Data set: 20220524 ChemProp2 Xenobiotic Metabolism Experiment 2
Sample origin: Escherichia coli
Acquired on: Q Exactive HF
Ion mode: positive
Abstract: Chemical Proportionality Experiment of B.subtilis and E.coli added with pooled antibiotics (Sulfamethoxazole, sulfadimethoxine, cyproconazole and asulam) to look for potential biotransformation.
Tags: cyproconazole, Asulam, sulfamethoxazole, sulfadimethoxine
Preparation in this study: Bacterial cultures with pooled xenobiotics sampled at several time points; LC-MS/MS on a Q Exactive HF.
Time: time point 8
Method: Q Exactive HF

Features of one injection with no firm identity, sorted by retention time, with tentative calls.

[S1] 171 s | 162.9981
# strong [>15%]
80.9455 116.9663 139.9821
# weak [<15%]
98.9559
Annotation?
Reads as inorganic or metal-containing ion.

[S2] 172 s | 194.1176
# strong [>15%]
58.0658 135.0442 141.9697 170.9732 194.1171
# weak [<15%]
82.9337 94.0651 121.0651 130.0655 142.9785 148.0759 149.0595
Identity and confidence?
Likely formula C11H15NO2 ([M+H]+, ion C11H16NO2+). A better scan would help confirm this.
Peak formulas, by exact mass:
  194.1171: precursor
  149.0595: C9H9O2+ (loss of C2H7N)
  148.0759: C9H10NO+ (loss of C2H6O)
  135.0442: C8H7O2+ (loss of C3H9N)
  130.0655: C9H8N+ (loss of C2H8O2)
  121.0651: C8H9O+ (loss of C3H7NO)
  94.0651: C6H8N+
  58.0658: C3H8N+

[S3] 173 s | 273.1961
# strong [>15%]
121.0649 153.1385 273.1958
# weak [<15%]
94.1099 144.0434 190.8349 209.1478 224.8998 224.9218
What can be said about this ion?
Likely formula C17H24N2O ([M+H]+, ion C17H25N2O+).
Peak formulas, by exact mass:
  273.1958: precursor
  153.1385: C9H17N2+
  121.0649: C8H9O+

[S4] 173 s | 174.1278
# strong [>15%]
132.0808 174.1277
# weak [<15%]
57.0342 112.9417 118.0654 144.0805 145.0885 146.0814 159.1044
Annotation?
[M+H]+ of C12H15N, probably 2,2,4-Trimethyl-1,2-dihydroquinoline, CC1=CC(C)(C)Nc2ccccc21.
Possible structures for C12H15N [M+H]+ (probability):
  2,2,4-Trimethyl-1,2-dihydroquinoline, CC1=CC(C)(C)Nc2ccccc21: 76%
  something else: 24%
Peak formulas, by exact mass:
  174.1277: precursor
  159.1044: C11H13N+•
  145.0885: C10H11N+•
  144.0805: C10H10N+ (loss of C2H6)
  132.0808: C9H10N+ (loss of C3H6)
  118.0654: C8H8N+ (loss of C4H8)

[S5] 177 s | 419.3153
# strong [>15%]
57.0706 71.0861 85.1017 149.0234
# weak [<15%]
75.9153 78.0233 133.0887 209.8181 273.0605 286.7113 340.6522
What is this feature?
Likely formula C26H42O4 ([M+H]+, ion C26H43O4+).
Possible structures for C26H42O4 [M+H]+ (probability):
  Diisononyl phthalate, CC(C)CCCCCCOC(=O)c1ccccc1C(=O)OCCCCCCC(C)C: 30%
  Bis(3,5,5-trimethylhexyl) phthalate, CC(CCOC(=O)c1ccccc1C(=O)OCCC(C)CC(C)(C)C)CC(C)(C)C: 5%
  bis(2,4-dimethylheptyl) benzene-1,2-dicarboxylate, CCCC(C)CC(C)COC(=O)c1ccccc1C(=O)OCC(C)CC(C)CCC: 3%
  something else: 62%
Peak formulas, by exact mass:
  149.0234: C8H5O3+
  85.1017: C6H13+
  71.0861: C5H11+
  57.0706: C4H9+

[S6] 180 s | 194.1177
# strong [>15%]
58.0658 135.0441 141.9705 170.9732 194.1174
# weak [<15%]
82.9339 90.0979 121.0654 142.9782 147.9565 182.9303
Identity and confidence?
The ion is C11H16NO2+. A better scan would help confirm this.
Peak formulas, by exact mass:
  194.1174: precursor
  135.0441: C8H7O2+ (loss of C3H9N)
  121.0654: C8H9O+ (loss of C3H7NO)
  58.0658: C3H8N+

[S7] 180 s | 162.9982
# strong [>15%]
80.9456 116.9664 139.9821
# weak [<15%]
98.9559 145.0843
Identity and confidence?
Reads as inorganic or metal-containing ion.

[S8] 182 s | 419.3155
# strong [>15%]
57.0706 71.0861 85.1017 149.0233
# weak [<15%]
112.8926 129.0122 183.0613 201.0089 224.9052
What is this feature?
Likely formula C26H42O4 ([M+H]+, ion C26H43O4+).
Possible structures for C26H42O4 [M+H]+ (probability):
  Diisononyl phthalate, CC(C)CCCCCCOC(=O)c1ccccc1C(=O)OCCCCCCC(C)C: 30%
  Bis(3,5,5-trimethylhexyl) phthalate, CC(CCOC(=O)c1ccccc1C(=O)OCCC(C)CC(C)(C)C)CC(C)(C)C: 5%
  bis(2,4-dimethylheptyl) benzene-1,2-dicarboxylate, CCCC(C)CC(C)COC(=O)c1ccccc1C(=O)OCC(C)CC(C)CCC: 3%
  something else: 62%
Peak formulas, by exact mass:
  149.0233: C8H5O3+
  85.1017: C6H13+
  71.0861: C5H11+
  57.0706: C4H9+

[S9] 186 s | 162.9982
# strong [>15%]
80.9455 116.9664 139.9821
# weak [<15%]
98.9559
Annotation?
Reads as inorganic or metal-containing ion.

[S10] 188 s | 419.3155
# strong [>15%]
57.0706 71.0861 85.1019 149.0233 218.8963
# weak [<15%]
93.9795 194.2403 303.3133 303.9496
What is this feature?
Likely formula C26H42O4 ([M+H]+, ion C26H43O4+).
Possible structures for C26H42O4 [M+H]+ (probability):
  Diisononyl phthalate, CC(C)CCCCCCOC(=O)c1ccccc1C(=O)OCCCCCCC(C)C: 30%
  Bis(3,5,5-trimethylhexyl) phthalate, CC(CCOC(=O)c1ccccc1C(=O)OCCC(C)CC(C)(C)C)CC(C)(C)C: 5%
  bis(2,4-dimethylheptyl) benzene-1,2-dicarboxylate, CCCC(C)CC(C)COC(=O)c1ccccc1C(=O)OCC(C)CC(C)CCC: 3%
  something else: 62%
Peak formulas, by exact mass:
  149.0233: C8H5O3+
  85.1019: C6H13+
  71.0861: C5H11+
  57.0706: C4H9+

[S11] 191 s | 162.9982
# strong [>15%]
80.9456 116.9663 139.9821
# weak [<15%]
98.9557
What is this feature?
Reads as inorganic or metal-containing ion.

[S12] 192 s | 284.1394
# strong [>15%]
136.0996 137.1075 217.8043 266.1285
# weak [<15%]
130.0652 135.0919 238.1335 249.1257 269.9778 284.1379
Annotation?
Likely formula C16H17N3O2 ([M+H]+, ion C16H18N3O2+).
Possible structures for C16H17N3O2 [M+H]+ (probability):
  Cc1nc(C)c(CC2(O)C(=O)Nc3ccccc32)nc1C (in silico): 19%
  something else: 81%
Peak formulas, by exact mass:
  284.1379: precursor
  266.1285: C16H16N3O+ (loss of H2O)
  238.1335: C15H16N3+ (loss of CH2O2)
  137.1075: C8H13N2+
  136.0996: C8H12N2+•
  135.0919: C8H11N2+
  130.0652: C9H8N+

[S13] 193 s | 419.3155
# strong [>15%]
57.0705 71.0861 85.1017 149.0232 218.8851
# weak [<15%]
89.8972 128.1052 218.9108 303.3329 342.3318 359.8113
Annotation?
Likely formula C26H42O4 ([M+H]+, ion C26H43O4+).
Possible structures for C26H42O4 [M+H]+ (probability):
  Diisononyl phthalate, CC(C)CCCCCCOC(=O)c1ccccc1C(=O)OCCCCCCC(C)C: 30%
  Bis(3,5,5-trimethylhexyl) phthalate, CC(CCOC(=O)c1ccccc1C(=O)OCCC(C)CC(C)(C)C)CC(C)(C)C: 5%
  bis(2,4-dimethylheptyl) benzene-1,2-dicarboxylate, CCCC(C)CC(C)COC(=O)c1ccccc1C(=O)OCC(C)CC(C)CCC: 3%
  something else: 62%
Peak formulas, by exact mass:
  149.0232: C8H5O3+
  85.1017: C6H13+
  71.0861: C5H11+
  57.0705: C4H9+

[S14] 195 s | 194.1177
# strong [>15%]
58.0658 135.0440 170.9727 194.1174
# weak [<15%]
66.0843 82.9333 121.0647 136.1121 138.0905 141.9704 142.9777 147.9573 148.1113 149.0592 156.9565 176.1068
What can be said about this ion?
The ion is C11H16NO2+. A better scan would help confirm this.
Peak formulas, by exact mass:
  194.1174: precursor
  176.1068: C11H14NO+ (loss of H2O)
  149.0592: C9H9O2+ (loss of C2H7N)
  148.1113: C10H14N+ (loss of CH2O2)
  138.0905: C8H12NO+ (loss of C3H4O)
  136.1121: C9H14N+ (loss of C2H2O2)
  135.0440: C8H7O2+ (loss of C3H9N)
  121.0647: C8H9O+ (loss of C3H7NO)
  58.0658: C3H8N+

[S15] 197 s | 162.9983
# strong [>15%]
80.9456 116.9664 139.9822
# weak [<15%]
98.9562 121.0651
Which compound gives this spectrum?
Reads as inorganic or metal-containing ion.
